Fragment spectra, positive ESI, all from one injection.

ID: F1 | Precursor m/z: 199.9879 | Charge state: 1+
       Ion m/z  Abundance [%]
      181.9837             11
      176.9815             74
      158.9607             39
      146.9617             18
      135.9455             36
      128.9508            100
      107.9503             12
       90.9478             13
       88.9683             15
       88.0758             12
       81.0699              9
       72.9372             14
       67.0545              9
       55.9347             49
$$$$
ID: Reads as inorganic or metal-containing ion. Retention 67 s.

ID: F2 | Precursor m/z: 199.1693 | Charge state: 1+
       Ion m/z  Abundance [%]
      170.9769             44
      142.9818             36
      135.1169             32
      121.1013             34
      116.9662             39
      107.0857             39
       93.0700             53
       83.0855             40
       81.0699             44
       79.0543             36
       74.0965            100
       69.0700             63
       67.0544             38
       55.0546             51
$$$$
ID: Composition C12H23O2+; not identified further. Retention 67 s.
Peaks: 135.1169 C10H15+; 121.1013 C9H13+; 107.0857 C8H11+; 93.0700 C7H9+; 83.0855 C6H11+; 81.0699 C6H9+; 79.0543 C6H7+; 69.0700 C5H9+; 67.0544 C5H7+; 55.0546 C4H7+

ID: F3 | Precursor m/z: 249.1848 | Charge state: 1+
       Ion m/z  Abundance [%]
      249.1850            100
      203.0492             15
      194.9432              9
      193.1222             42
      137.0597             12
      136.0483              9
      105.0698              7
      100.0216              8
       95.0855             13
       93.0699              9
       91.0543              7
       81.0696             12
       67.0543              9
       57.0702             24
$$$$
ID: Likely formula C16H24O2 ([M+H]+, ion C16H25O2+). Retention 67 s.
Candidates for C16H24O2 [M+H]+, with the chance of each: 5-nonyl-1,3-benzodioxole, CCCCCCCCCc1ccc2c(c1)OCO2: 7%; 5,7-ditert-butyl-2,3-dihydro-1,4-benzodioxine, CC(C)(C)c1cc2c(c(C(C)(C)C)c1)OCCO2: 3%; 6,7-ditert-butyl-2,3-dihydro-1,4-benzodioxine, CC(C)(C)c1cc2c(cc1C(C)(C)C)OCCO2: 3%; something else: 87%
Peaks: 249.1850 C16H25O2+ precursor; 193.1222 C12H17O2+; 137.0597 C8H9O2+; 105.0698 C8H9+; 95.0855 C7H11+; 93.0699 C7H9+; 91.0543 C7H7+; 81.0696 C6H9+; 67.0543 C5H7+; 57.0702 C4H9+

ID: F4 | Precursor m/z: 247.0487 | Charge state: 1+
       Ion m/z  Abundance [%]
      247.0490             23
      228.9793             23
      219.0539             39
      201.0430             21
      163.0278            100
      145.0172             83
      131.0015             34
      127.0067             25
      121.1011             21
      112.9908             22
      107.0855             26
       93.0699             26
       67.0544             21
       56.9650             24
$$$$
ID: Likely calcium adduct ion: CaC8H15O6+. Retention 68 s.

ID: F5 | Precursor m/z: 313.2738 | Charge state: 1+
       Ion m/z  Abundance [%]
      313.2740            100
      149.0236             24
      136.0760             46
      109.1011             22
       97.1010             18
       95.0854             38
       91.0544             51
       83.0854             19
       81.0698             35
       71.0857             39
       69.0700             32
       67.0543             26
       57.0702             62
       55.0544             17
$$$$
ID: Small ions: 109.1011 C8H13+, 97.1010 C7H13+, 95.0854 C7H11+, 91.0544 C7H7+, 83.0854 C6H11+, 81.0698 C6H9+, 71.0857 C5H11+, 69.0700 C5H9+, 67.0543 C5H7+, 57.0702 C4H9+, 55.0544 C4H7+. Often a marker: 91.0544 (benzyl or tropylium); isomers are possible. Retention 68 s.

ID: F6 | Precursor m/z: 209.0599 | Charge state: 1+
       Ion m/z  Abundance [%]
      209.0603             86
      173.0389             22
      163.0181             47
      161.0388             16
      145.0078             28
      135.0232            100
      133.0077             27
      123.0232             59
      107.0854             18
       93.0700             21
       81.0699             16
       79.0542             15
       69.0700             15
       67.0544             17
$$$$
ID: Losses from the precursor: 2 H2O to 173.0389, C2H6O to 163.0181. Small ions: 69.0700 C5H9+, 67.0544 C5H7+. Ranked ion formulas (unconfirmed): C14H9O2+ (73% of fragment height). Retention 69 s.

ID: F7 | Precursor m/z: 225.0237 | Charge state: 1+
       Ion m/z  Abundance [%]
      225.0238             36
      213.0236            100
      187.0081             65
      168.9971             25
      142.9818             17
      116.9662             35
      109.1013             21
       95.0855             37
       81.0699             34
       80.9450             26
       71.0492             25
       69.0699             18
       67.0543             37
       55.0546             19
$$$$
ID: Ranked ion formulas (unconfirmed): C9H12Cl2FO+ (72% of fragment height); C6H9O9+ (58% of fragment height). Assuming C9H12Cl2FO+: fragment formulas: 142.9818 C4H6Cl2F+, 116.9662 C2H4Cl2F+, 95.0855 C7H11+, 81.0699 C6H9+, 71.0492 C4H7O+, 69.0699 C5H9+, 67.0543 C5H7+, 55.0546 C4H7+. Retention 71 s.

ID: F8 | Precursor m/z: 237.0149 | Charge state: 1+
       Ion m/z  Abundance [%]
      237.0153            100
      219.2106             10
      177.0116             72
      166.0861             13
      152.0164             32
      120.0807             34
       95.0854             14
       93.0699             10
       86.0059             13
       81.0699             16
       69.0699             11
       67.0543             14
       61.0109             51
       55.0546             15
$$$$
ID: [M+H]+ of C10H8N2OS2; best candidate, uncertain: 2-(4,5-dihydro-1,3-thiazol-2-yl)-1,3-benzothiazol-6-ol, Oc1ccc2nc(C3=NCCS3)sc2c1. Class: Benzothiazoles. Retention 71 s.
Candidates for C10H8N2OS2 [M+H]+, with the chance of each: 2-(4,5-dihydro-1,3-thiazol-2-yl)-1,3-benzothiazol-6-ol, Oc1ccc2nc(C3=NCCS3)sc2c1: 51%; 2-(4,5-dihydro-1,3-thiazol-2-yl)-1,2-benzothiazol-3-one, O=c1c2ccccc2sn1C1=NCCS1: 4%; 2-(4,5-dihydro-1,3-thiazol-2-yl)-1,3-benzothiazol-4-ol, Oc1cccc2sc(C3=NCCS3)nc12: 4%; something else: 41%
Peaks: 237.0153 C10H9N2OS2+ precursor; 177.0116 C8H5N2OS+; 152.0164 C7H6NOS+; 86.0059 C3H4NS+; 61.0109 C2H5S+

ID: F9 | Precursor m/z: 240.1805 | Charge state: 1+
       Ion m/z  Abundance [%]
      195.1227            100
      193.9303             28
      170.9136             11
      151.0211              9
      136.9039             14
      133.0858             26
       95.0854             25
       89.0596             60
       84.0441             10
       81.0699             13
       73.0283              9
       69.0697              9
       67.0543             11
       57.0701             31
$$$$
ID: Ion formula probably C10H26NO5+. The call may need more than this one scan. Retention 71 s.
Candidates for C10H22O5 [M+NH4]+, with the chance of each: 3,6,9,12-Tetraoxatetradecan-1-ol, CCOCCOCCOCCOCCO: 36%; something else: 64%
Peaks: 195.1227 C8H19O5+; 95.0854 C7H11+; 89.0596 C4H9O2+; 81.0699 C6H9+; 73.0283 C3H5O2+; 69.0697 C5H9+; 67.0543 C5H7+; 57.0701 C4H9+

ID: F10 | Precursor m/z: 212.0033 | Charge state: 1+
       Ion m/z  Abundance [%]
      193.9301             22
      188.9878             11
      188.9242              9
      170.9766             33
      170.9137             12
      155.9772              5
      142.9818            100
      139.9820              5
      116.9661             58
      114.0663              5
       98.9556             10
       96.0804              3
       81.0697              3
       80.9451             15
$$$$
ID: Reads as inorganic or metal-containing ion. A better scan would help confirm this. Retention 72 s.

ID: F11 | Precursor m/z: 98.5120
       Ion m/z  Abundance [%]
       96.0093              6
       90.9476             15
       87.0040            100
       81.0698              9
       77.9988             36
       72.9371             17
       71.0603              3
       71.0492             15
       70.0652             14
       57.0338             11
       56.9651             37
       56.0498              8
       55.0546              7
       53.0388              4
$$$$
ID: Not annotated. Retention 72 s.

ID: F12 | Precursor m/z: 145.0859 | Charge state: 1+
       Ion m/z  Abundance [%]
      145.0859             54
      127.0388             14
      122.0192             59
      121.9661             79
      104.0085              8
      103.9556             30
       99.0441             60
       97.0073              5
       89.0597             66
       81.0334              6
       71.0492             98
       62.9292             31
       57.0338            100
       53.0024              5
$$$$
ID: Composition C7H13O3+; not identified further. Retention 73 s.
Candidates, with the chance of each: 1-butyrylglycerol, CCCC(=O)OCC(O)CO as [M+H-H2O]+: 21%; 3-oxopropyl butanoate, CCCC(=O)OCCC=O as [M+H]+: 3%; something else: 76%
Peaks: 145.0859 C7H13O3+ precursor; 99.0441 C5H7O2+; 89.0597 C4H9O2+; 81.0334 C5H5O+; 71.0492 C4H7O+; 57.0338 C3H5O+; 53.0024 C3HO+

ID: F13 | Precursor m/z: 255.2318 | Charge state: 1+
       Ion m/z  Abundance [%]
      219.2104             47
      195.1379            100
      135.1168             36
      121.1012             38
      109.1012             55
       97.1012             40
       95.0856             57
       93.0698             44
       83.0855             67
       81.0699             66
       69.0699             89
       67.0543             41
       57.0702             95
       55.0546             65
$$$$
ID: Composition C16H31O2+; not identified further. Class: Fatty Acyls. Retention 73 s.
Peaks: 219.2104 C16H27+; 135.1168 C10H15+; 121.1012 C9H13+; 109.1012 C8H13+; 97.1012 C7H13+; 95.0856 C7H11+; 93.0698 C7H9+; 83.0855 C6H11+; 81.0699 C6H9+; 69.0699 C5H9+; 67.0543 C5H7+; 57.0702 C4H9+; 55.0546 C4H7+

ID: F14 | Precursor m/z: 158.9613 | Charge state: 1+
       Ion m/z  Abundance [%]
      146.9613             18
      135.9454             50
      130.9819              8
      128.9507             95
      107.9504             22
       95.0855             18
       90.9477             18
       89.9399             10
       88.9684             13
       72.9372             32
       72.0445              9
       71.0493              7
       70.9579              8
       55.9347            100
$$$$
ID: Reads as inorganic or metal-containing ion. Retention 75 s.

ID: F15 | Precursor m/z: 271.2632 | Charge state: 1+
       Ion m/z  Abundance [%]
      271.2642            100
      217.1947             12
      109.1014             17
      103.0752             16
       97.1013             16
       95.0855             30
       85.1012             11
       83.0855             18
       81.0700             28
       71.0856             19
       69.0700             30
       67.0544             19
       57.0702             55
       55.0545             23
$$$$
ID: Small ions: 103.0752 C5H11O2+, 97.1013 C7H13+, 85.1012 C6H13+, 83.0855 C6H11+, 71.0856 C5H11+, 69.0700 C5H9+, 67.0544 C5H7+, 57.0702 C4H9+, 55.0545 C4H7+. Retention 76 s.

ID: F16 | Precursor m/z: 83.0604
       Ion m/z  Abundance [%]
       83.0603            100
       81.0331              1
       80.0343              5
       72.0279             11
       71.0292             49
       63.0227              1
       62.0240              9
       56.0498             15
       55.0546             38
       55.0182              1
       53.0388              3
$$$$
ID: Likely formula C4H6N2 ([M+H]+, ion C4H7N2+). Retention 76 s.

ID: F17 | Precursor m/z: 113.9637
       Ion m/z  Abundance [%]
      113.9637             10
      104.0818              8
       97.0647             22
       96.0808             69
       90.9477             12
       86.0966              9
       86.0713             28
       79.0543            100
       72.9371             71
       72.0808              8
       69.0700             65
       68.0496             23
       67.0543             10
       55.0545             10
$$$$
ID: Likely iron adduct ion: FeC2H4NO+. Retention 76 s.

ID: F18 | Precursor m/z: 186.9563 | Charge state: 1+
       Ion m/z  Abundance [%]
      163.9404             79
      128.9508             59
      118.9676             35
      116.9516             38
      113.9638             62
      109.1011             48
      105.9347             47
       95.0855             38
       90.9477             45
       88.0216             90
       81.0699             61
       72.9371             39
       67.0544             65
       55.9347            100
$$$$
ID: Reads as inorganic or metal-containing ion. Retention 78 s.

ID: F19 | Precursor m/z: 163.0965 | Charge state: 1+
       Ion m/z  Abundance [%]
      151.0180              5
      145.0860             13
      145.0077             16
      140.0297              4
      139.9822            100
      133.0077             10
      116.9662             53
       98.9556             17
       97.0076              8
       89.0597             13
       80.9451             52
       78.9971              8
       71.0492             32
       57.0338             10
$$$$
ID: Composition C7H15O4+; not identified further. Much of the strong signal is not assigned to this ion. Retention 78 s.

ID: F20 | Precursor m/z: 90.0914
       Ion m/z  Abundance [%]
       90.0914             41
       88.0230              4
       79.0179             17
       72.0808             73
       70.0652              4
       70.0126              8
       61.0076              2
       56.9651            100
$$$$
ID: Composition C4H12NO+; not identified further. Much of the strong signal is not assigned to this ion. Retention 79 s.

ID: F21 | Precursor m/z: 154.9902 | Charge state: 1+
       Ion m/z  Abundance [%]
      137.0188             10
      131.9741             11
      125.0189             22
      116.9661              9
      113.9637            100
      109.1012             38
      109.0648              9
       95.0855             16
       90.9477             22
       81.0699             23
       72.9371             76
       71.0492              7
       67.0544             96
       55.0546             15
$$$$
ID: Likely iron adduct ion: FeC4H7N2O+. Retention 81 s.

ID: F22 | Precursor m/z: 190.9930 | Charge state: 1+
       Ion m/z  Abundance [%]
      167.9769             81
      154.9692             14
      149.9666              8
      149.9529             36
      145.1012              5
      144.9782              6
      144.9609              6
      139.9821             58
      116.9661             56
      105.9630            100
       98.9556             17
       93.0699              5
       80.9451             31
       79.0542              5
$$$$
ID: Reads as inorganic or metal-containing ion. Retention 82 s.

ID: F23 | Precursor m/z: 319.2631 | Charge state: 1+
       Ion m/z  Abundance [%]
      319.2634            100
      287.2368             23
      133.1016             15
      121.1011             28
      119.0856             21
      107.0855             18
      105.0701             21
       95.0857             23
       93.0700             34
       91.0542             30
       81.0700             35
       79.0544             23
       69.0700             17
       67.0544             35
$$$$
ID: Losses from the precursor: CH4O to 287.2368. Small ions: 133.1016 C10H13+, 121.1011 C9H13+, 119.0856 C9H11+, 107.0855 C8H11+, 105.0701 C8H9+, 95.0857 C7H11+, 93.0700 C7H9+, 91.0542 C7H7+, 81.0700 C6H9+, 79.0544 C6H7+, 69.0700 C5H9+, 67.0544 C5H7+. Often a marker: 91.0542 (benzyl or tropylium); isomers are possible. Retention 82 s.

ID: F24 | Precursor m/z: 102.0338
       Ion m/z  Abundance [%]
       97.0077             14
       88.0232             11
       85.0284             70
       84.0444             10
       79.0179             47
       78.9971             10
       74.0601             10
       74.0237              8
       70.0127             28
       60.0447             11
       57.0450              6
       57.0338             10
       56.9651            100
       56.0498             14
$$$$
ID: Not annotated. Retention 83 s.

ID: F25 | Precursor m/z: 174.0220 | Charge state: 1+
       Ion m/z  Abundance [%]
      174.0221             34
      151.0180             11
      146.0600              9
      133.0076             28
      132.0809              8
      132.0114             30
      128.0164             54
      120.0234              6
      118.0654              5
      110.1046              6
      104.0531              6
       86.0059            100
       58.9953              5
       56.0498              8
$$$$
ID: Ion formula probably C6H8NO3S+. Retention 83 s.
Candidates for C6H7NO3S [M+H]+, with the chance of each: CC(=O)C1=NC(C(=O)O)CS1 (in silico): 13%; something else: 87%
Peaks: 174.0221 C6H8NO3S+ precursor; 132.0114 C4H6NO2S+; 128.0164 C5H6NOS+; 86.0059 C3H4NS+; 58.9953 C2H3S+; 56.0498 C3H6N+

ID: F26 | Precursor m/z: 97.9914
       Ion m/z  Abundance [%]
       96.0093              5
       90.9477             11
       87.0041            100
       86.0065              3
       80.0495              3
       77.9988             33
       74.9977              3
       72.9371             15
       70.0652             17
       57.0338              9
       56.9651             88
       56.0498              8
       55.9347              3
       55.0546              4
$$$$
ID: Likely magnesium adduct ion: MgC2H4NS+. Retention 85 s.

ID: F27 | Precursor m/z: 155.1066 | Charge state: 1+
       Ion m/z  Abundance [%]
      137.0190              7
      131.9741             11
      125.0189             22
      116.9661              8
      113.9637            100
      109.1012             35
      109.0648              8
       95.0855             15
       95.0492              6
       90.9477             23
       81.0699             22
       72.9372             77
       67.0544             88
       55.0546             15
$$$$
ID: Likely formula C9H14O2 ([M+H]+, ion C9H15O2+). Much of the strong signal is not assigned to this ion. Retention 86 s.

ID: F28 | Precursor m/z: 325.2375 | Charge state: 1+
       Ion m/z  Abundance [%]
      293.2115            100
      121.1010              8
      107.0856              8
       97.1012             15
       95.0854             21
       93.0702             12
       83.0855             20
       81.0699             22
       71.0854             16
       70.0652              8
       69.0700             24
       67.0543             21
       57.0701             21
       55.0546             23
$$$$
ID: Tentatively the lipid FA 18:3;O2 methyl ester (C19H32O4, [M+H]+). Retention 86 s.
Peaks: 293.2115 C18H29O3+; 121.1010 C9H13+; 107.0856 C8H11+; 97.1012 C7H13+; 95.0854 C7H11+; 93.0702 C7H9+; 83.0855 C6H11+; 81.0699 C6H9+; 71.0854 C5H11+; 69.0700 C5H9+; 67.0543 C5H7+; 57.0701 C4H9+; 55.0546 C4H7+

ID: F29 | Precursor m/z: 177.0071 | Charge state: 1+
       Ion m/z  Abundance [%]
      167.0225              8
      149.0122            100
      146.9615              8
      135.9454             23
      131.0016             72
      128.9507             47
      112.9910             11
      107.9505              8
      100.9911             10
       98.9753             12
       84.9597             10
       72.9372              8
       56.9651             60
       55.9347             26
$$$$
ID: Reads as inorganic or metal-containing ion. Retention 88 s.

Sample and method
Organism: Mus musculus
Instrument: Q Exactive
Preparation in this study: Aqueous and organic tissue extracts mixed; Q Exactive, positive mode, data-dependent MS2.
Extract: aqueous and organic extracts mixed
Material: oesophagus tissue
Method: Q Exactive, positive mode, ddMS2
Title: Mice GIMap Oesophagus Positive
